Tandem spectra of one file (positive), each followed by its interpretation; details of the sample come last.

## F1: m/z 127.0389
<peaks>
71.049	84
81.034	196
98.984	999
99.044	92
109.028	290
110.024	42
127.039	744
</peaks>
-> Composition C6H7O3+; not identified further. RT 7.4 min.

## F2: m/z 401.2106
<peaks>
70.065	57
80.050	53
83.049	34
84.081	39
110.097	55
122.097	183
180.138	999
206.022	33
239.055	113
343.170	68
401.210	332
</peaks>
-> Ranked ion formulas (unconfirmed): C19H33N2O5S+, score 0.32. Fragments with one fitting formula: 122.097 C8H12N+, 110.097 C7H12N+, 80.050 C5H6N+, 70.065 C4H8N+. RT 7.5 min.

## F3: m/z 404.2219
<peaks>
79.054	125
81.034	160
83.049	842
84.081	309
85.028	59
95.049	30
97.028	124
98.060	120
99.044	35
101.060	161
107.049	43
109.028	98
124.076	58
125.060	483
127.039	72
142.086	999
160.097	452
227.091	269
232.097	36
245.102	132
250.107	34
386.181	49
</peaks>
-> Ranked ion formulas (unconfirmed): C26H30NO3+, score 0.64. If C26H30NO3+: fragment formulas: 160.097 C7H14NO3+, 142.086 C7H12NO2+, 127.039 C6H7O3+, 125.060 C7H9O2+, 124.076 C7H10NO+, 109.028 C6H5O2+, 107.049 C7H7O+, 101.060 C5H9O2+, 98.060 C5H8NO+, 97.028 C5H5O2+, 85.028 C4H5O2+, 84.081 C5H10N+, 83.049 C5H7O+, 81.034 C5H5O+, 79.054 C6H7+. RT 7.5 min.

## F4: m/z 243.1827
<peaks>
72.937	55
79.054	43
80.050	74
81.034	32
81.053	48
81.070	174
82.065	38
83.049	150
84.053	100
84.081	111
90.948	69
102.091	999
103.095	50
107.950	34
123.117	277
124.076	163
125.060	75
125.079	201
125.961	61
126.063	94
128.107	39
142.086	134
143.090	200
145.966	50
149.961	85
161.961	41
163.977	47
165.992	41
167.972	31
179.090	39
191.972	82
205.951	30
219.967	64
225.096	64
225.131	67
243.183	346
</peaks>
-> Fragments with one fitting formula: 142.086 C7H12NO2+, 124.076 C7H10NO+, 123.117 C9H15+, 102.091 C5H12NO+, 84.081 C5H10N+, 81.070 C6H9+, 80.050 C5H6N+. RT 7.5 min.

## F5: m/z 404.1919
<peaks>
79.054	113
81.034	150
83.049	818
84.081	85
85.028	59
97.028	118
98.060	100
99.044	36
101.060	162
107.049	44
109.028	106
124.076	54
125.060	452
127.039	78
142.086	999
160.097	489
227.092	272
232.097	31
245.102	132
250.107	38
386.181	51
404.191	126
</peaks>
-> Ranked ion formulas (unconfirmed): C18H30NO9+, score 0.88. If C18H30NO9+: peaks explained: 386.181 C18H28NO8+, 245.102 C11H17O6+, 227.092 C11H15O5+, 160.097 C7H14NO3+, 142.086 C7H12NO2+, 127.039 C6H7O3+, 125.060 C7H9O2+, 124.076 C7H10NO+, 109.028 C6H5O2+, 107.049 C7H7O+, 101.060 C5H9O2+, 98.060 C5H8NO+, 97.028 C5H5O2+, 85.028 C4H5O2+, 84.081 C5H10N+, 83.049 C5H7O+, 81.034 C5H5O+, 79.054 C6H7+. RT 7.5 min.

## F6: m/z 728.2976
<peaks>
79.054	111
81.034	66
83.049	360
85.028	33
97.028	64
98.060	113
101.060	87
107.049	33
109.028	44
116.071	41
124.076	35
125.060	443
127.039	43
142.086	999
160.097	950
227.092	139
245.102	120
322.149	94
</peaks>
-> Ranked ion formulas (unconfirmed): C30H50NO19+, score 0.87. If C30H50NO19+: fragment formulas: 322.149 C13H24NO8+, 245.102 C11H17O6+, 227.092 C11H15O5+, 160.097 C7H14NO3+, 127.039 C6H7O3+, 125.060 C7H9O2+, 109.028 C6H5O2+, 101.060 C5H9O2+, 97.028 C5H5O2+, 83.049 C5H7O+, 81.034 C5H5O+, 79.054 C6H7+. RT 7.5 min.

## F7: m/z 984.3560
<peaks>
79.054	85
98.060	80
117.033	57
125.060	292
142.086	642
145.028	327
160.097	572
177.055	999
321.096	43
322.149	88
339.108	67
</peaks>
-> Tentative composition C41H62NO26+. Confidence 0.57. RT 7.5 min.
Fragment ions: 339.108: C16H19O8+; 322.149: C13H24NO8+; 321.096: C16H17O7+; 177.055: C10H9O3+; 160.097: C7H14NO3+; 145.028: C9H5O2+; 142.086: C7H12NO2+; 125.060: C7H9O2+; 117.033: C8H5O+; 98.060: C5H8NO+; 79.054: C6H7+

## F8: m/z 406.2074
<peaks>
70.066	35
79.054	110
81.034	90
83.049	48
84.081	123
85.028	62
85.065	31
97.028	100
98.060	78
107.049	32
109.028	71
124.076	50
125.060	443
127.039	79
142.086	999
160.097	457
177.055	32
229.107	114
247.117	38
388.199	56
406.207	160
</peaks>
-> Ranked ion formulas (unconfirmed): C18H32NO9+, score 0.85. If C18H32NO9+: peaks explained: 229.107 C11H17O5+, 160.097 C7H14NO3+, 142.086 C7H12NO2+, 127.039 C6H7O3+, 125.060 C7H9O2+, 124.076 C7H10NO+, 109.028 C6H5O2+, 98.060 C5H8NO+, 97.028 C5H5O2+, 85.028 C4H5O2+, 84.081 C5H10N+, 83.049 C5H7O+, 81.034 C5H5O+, 79.054 C6H7+. RT 7.6 min.

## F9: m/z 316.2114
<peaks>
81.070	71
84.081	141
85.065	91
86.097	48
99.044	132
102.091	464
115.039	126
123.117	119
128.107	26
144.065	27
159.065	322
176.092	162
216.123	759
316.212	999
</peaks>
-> Tentatively COC(=O)CCC(=O)OCCN1C(C)(C)CC(O)CC1(C)C (C16H29NO5, [M+H]+). Confidence 0.64. RT 7.6 min.
Fragment ions: 316.212: C16H30NO5+ (precursor); 216.123: C10H18NO4+; 176.092: C7H14NO4+; 159.065: C7H11O4+; 123.117: C9H15+; 115.039: C5H7O3+; 102.091: C5H12NO+; 99.044: C5H7O2+; 86.097: C5H12N+; 85.065: C5H9O+; 84.081: C5H10N+; 81.070: C6H9+
Structure candidates for C16H29NO5 [M+H]+, most likely first: 64% COC(=O)CCC(=O)OCCN1C(C)(C)CC(O)CC1(C)C; 6% C=C(CC(=O)OC)OOCCN1C(C)(C)CC(O)CC1(C)C; 3% COC(=O)CCC(=O)OCCN1C(C)(C)CCC(O)C1(C)C; 27% none of these

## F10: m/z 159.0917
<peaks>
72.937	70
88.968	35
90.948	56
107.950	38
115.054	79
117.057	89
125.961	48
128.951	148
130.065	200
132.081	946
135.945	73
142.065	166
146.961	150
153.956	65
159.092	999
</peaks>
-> Likely formula C10H10N2 ([M+H]+, ion C10H11N2+). This scan alone may not settle the call. Confidence 0.84. RT 7.6 min.
Fragment ions: 159.092: C10H11N2+ (precursor); 142.065: C10H8N+; 132.081: C9H10N+; 130.065: C9H8N+; 115.054: C9H7+
Structure candidates for C10H10N2 [M+H]+, most likely first: 24% 1,5-Naphthalenediamine, Nc1cccc2c(N)cccc12; 76% none of these

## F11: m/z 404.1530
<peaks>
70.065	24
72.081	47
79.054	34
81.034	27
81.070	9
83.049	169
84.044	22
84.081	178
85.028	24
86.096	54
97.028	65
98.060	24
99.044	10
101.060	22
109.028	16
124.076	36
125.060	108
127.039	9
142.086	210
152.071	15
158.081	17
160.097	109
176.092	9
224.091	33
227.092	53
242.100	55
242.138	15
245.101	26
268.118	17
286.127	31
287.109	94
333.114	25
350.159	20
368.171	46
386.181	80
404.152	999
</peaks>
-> Tentative composition C15H27NNaO10+. Another ion of the same compound would help confirm this. Confidence 0.74. RT 7.6 min.
Fragment ions: 404.152: C15H27NNaO10+ (precursor); 287.109: C11H20NaO7+; 268.118: C13H18NO5+; 245.101: C11H17O6+; 242.138: C12H20NO4+; 242.100: C9H17NNaO5+; 227.092: C11H15O5+; 176.092: C7H14NO4+; 160.097: C7H14NO3+; 158.081: C7H12NO3+; 152.071: C8H10NO2+; 142.086: C7H12NO2+; 127.039: C6H7O3+; 125.060: C7H9O2+; 124.076: C7H10NO+; 109.028: C6H5O2+; 101.060: C5H9O2+; 99.044: C5H7O2+; 98.060: C5H8NO+; 97.028: C5H5O2+; 86.096: C5H12N+; 85.028: C4H5O2+; 84.081: C5H10N+; 84.044: C4H6NO+; 83.049: C5H7O+; 81.070: C6H9+; 81.034: C5H5O+; 79.054: C6H7+; 72.081: C4H10N+; 70.065: C4H8N+

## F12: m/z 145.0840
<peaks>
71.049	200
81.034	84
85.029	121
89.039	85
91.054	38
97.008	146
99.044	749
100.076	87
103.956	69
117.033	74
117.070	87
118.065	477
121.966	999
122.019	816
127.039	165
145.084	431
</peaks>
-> Tentative composition C10H10N+. What was isolated is the M+1 isotope of that ion. RT 7.6 min.

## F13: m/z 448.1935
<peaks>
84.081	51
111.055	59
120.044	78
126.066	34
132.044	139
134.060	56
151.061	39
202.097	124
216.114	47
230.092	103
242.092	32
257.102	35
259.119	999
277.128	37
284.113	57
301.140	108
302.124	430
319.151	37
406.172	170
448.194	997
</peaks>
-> Tentatively NC1=NC2NCC(CNc3ccc(C(=O)NC(CCC(=O)O)C(=O)O)cc3)NC2C(=O)N1 (C19H25N7O6, [M+H]+). Confidence 0.59. RT 7.6 min.
Fragment ions: 448.194: C19H26N7O6+ (precursor); 406.172: C18H24N5O6+; 302.124: C14H16N5O3+; 230.092: C12H12N3O2+; 216.114: C12H14N3O+; 202.097: C11H12N3O+; 134.060: C8H8NO+; 132.044: C8H6NO+; 120.044: C7H6NO+; 111.055: C5H7N2O+; 84.081: C5H10N+
Structure candidates for C19H25N7O6 [M+H]+, most likely first: 59% NC1=NC2NCC(CNc3ccc(C(=O)NC(CCC(=O)O)C(=O)O)cc3)NC2C(=O)N1; 41% none of these

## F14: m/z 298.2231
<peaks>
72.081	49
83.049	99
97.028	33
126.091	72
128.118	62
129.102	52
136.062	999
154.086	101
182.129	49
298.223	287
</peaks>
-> Ranked ion formulas (unconfirmed): C14H28N5O2+, score 0.79. The first would be C14H27N5O2 as [M+H]+. If C14H28N5O2+: peaks explained: 182.129 C9H16N3O+, 154.086 C8H12NO2+, 136.062 C5H6N5+, 129.102 C6H13N2O+, 128.118 C6H14N3+, 126.091 C7H12NO+, 83.049 C5H7O+, 72.081 C4H10N+. RT 7.6 min.

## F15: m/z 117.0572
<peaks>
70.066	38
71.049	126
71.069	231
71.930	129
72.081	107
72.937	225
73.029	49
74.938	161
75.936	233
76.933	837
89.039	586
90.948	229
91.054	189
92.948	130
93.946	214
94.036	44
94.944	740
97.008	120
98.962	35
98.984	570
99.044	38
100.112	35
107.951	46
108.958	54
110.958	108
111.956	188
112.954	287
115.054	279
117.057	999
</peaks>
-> Fragments with one fitting formula: 89.039 C7H5+. RT 7.6 min.

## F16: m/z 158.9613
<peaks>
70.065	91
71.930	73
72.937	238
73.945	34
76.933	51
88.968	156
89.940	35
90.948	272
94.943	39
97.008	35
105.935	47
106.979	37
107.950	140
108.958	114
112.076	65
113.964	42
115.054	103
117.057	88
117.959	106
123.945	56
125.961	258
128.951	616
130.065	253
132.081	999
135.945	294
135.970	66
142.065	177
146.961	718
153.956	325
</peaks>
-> Reads as inorganic or metal-containing ion. Confidence 0.80. RT 7.6 min.

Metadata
Organism or sample type: Solanum lycopersicum
Instrument: Q Exactive
Preparation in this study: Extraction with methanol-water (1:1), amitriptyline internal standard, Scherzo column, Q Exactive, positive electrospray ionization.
Sample metadata: extract: methanol-water (1:1); material: Roots; method: Scherzo column, positive ESI, Q Exactive
Title: Tomato Endophyte Positive Mode
Accession: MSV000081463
